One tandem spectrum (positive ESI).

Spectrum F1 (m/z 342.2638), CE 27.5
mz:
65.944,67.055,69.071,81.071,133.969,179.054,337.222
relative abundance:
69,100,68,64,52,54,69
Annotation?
Composition C19H36NO4+; not identified further. Much of the strong signal is not assigned to this ion.

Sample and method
Organism listed for the study: Indigofera bungeana
Acquired on: Q Exactive
Project: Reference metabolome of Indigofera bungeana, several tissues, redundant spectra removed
